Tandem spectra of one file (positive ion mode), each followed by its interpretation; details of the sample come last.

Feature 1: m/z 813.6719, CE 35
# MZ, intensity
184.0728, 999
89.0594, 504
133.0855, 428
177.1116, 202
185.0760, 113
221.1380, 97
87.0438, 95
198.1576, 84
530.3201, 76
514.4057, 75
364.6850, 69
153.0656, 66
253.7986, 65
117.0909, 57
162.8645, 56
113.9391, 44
Ion formula probably C47H92N2O6P+. What was isolated is the M+2 isotope of that ion. Observed at 8.6 min.

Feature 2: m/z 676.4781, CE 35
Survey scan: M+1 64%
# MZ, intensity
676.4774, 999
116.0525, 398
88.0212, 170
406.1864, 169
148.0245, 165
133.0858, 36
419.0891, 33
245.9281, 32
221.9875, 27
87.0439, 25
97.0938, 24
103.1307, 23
Fragments with one fitting formula: 87.0439 C4H7O2+. Observed at 8.6 min.

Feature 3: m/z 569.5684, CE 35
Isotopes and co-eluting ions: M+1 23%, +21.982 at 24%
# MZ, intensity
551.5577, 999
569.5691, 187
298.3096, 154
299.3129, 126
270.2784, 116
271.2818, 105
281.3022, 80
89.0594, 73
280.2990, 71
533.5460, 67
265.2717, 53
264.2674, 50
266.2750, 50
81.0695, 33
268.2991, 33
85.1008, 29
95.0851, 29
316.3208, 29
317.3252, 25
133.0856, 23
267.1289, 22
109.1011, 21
Mass differences fit H2O to 551.5577. Fragments with one fitting formula: 89.0594 C4H9O2+. Observed at 8.6 min.

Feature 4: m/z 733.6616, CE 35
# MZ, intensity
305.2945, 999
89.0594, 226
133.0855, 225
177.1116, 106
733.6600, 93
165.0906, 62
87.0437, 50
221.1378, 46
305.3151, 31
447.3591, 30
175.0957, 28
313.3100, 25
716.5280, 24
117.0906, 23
Fragments with one fitting formula: 165.0906 C10H13O2+, 89.0594 C4H9O2+. Possible markers: 89.0594 (polyethylene glycol unit). The spectrum may be mixed. Observed at 8.7 min.

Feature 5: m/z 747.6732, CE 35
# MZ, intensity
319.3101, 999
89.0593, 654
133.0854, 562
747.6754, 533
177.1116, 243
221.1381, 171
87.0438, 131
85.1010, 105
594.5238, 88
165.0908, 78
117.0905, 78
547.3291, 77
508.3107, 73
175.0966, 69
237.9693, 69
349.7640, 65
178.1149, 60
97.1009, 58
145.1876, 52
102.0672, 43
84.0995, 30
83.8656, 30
Fragments with one fitting formula: 165.0908 C10H13O2+, 117.0905 C6H13O2+, 97.1009 C7H13+, 89.0593 C4H9O2+, 87.0438 C4H7O2+, 85.1010 C6H13+. Possible markers: 89.0593 (polyethylene glycol unit). The spectrum may be mixed. Observed at 8.8 min.

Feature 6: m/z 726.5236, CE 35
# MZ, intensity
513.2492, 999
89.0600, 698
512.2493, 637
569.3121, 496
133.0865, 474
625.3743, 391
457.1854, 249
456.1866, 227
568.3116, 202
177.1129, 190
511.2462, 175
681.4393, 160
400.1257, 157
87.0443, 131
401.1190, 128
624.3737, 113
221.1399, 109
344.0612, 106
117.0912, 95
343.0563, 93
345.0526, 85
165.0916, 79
Fragments with one fitting formula: 117.0912 C6H13O2+, 87.0443 C4H7O2+. The spectrum may be mixed. Observed at 8.8 min.

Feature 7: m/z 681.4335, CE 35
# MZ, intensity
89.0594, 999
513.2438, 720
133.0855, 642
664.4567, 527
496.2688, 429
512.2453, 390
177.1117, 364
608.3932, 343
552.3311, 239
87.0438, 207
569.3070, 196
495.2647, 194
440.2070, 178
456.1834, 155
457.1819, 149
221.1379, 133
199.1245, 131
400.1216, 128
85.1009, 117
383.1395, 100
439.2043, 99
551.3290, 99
Fragments with one fitting formula: 89.0594 C4H9O2+, 87.0438 C4H7O2+, 85.1009 C6H13+. Possible markers: 89.0594 (polyethylene glycol unit). Ranked ion formulas (unconfirmed): C35H62N4O7P+ (score 0.09, explains 73%). The spectrum may be mixed. Observed at 8.8 min.

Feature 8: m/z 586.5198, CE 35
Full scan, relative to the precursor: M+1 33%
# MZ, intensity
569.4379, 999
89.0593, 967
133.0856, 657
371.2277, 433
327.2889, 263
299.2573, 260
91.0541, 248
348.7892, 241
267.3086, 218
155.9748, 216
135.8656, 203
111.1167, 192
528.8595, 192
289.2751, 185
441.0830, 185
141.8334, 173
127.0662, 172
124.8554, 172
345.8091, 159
Fragments with one fitting formula: 111.1167 C8H15+, 91.0541 C7H7+, 89.0593 C4H9O2+. Possible markers: 91.0541 (benzyl or tropylium), 89.0593 (polyethylene glycol unit). Observed at 8.9 min.

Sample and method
Organism or sample type: Homo sapiens
MS platform: Obitrap ID-X Tribrid
Clinical group: deceased body donor
Time: 219 days post-mortem
Decomposition stage: Skeletonised
Material: tibial bone
Method: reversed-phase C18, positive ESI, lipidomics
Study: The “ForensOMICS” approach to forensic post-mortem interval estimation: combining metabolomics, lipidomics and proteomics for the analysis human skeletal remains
